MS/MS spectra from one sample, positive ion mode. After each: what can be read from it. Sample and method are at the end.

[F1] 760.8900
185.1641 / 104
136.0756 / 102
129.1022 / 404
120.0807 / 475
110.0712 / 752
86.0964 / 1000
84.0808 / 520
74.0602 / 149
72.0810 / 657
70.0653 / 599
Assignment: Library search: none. No formula scored well. Small ions: 136.0756 C8H10NO+, 129.1022 C6H13N2O+, 120.0807 C8H10N+, 110.0712 C5H8N3+, 86.0964 C5H12N+, 84.0808 C5H10N+, 74.0602 C3H8NO+, 72.0810 C4H10N+, 70.0653 C4H8N+. It comes off at 269 s.

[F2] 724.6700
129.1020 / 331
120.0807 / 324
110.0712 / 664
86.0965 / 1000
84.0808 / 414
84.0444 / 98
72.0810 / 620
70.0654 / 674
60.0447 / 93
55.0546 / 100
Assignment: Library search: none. Ranked ion formulas (unconfirmed): C47H86N3O2+, score 0.28. Small ions: 129.1020 C6H13N2O+, 120.0807 C8H10N+, 110.0712 C5H8N3+, 86.0965 C5H12N+, 84.0808 C5H10N+, 84.0444 C4H6NO+, 72.0810 C4H10N+, 70.0654 C4H8N+, 60.0447 C2H6NO+, 55.0546 C4H7+. It comes off at 268 s.

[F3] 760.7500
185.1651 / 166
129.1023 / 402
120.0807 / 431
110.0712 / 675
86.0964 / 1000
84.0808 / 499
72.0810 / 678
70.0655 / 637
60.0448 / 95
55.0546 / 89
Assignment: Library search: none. No formula scored well. Small ions: 129.1023 C6H13N2O+, 120.0807 C8H10N+, 110.0712 C5H8N3+, 86.0964 C5H12N+, 84.0808 C5H10N+, 72.0810 C4H10N+, 70.0655 C4H8N+, 60.0448 C2H6NO+, 55.0546 C4H7+. It comes off at 273 s.

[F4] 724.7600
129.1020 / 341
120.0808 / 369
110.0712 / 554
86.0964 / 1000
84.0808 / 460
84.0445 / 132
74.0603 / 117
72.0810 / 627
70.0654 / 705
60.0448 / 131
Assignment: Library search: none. No formula scored well. Small ions: 129.1020 C6H13N2O+, 120.0808 C8H10N+, 110.0712 C5H8N3+, 86.0964 C5H12N+, 84.0808 C5H10N+, 84.0445 C4H6NO+, 74.0603 C3H8NO+, 72.0810 C4H10N+, 70.0654 C4H8N+, 60.0448 C2H6NO+. It comes off at 267 s.

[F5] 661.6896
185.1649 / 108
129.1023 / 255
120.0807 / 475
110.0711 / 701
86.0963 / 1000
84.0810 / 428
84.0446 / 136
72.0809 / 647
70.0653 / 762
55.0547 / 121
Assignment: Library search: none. No formula scored well. Small ions: 129.1023 C6H13N2O+, 120.0807 C8H10N+, 110.0711 C5H8N3+, 86.0963 C5H12N+, 84.0810 C5H10N+, 84.0446 C4H6NO+, 72.0809 C4H10N+, 70.0653 C4H8N+, 55.0547 C4H7+. It comes off at 275 s.

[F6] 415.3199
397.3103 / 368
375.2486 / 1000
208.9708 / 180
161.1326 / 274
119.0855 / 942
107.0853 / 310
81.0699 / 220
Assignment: Composition C27H43O3+; not identified further. It comes off at 319 s.
Assigned peaks: 81.0699 C6H9+; 107.0853 C8H11+; 119.0855 C9H11+; 161.1326 C12H17+; 397.3103 C27H41O2+ loss of H2O

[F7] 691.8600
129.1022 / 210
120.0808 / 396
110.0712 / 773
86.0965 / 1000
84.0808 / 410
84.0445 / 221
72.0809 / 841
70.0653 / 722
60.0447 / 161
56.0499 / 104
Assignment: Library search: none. No formula scored well. Small ions: 129.1022 C6H13N2O+, 120.0808 C8H10N+, 110.0712 C5H8N3+, 86.0965 C5H12N+, 84.0808 C5H10N+, 84.0445 C4H6NO+, 72.0809 C4H10N+, 70.0653 C4H8N+, 60.0447 C2H6NO+, 56.0499 C3H6N+. It comes off at 274 s.

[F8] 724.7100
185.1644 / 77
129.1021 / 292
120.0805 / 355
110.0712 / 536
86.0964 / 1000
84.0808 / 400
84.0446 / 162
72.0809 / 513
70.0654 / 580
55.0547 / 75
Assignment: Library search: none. No formula scored well. Small ions: 129.1021 C6H13N2O+, 120.0805 C8H10N+, 110.0712 C5H8N3+, 86.0964 C5H12N+, 84.0808 C5H10N+, 84.0446 C4H6NO+, 72.0809 C4H10N+, 70.0654 C4H8N+, 55.0547 C4H7+. It comes off at 277 s.

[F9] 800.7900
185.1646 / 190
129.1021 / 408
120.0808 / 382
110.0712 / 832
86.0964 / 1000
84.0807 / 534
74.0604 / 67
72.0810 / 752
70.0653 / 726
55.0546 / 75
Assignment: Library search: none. No formula scored well. Small ions: 129.1021 C6H13N2O+, 120.0808 C8H10N+, 110.0712 C5H8N3+, 86.0964 C5H12N+, 84.0807 C5H10N+, 74.0604 C3H8NO+, 72.0810 C4H10N+, 70.0653 C4H8N+, 55.0546 C4H7+. It comes off at 273 s.

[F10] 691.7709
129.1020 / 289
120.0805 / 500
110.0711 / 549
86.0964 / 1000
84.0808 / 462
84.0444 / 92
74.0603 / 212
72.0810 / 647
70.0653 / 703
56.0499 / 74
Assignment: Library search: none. No formula scored well. Small ions: 129.1020 C6H13N2O+, 120.0805 C8H10N+, 110.0711 C5H8N3+, 86.0964 C5H12N+, 84.0808 C5H10N+, 84.0444 C4H6NO+, 74.0603 C3H8NO+, 72.0810 C4H10N+, 70.0653 C4H8N+, 56.0499 C3H6N+. It comes off at 272 s.

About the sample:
Organism: Rattus norvegicus
Acquired on: Q Exactive
Study design: Rat cecum samples from two sites (MI and NY) were profiled by untargeted metabolomics as part of a study mapping gene-microbiome interactions and their effect on the microbiome and metabolome. Samples are run in plates together with blanks, washes and standard mixes.
Material: cecum
Setting: site NY
Method: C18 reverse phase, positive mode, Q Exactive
Extract: 50% MeOH
Title: CMI - SEED - Cecum Metabolomics
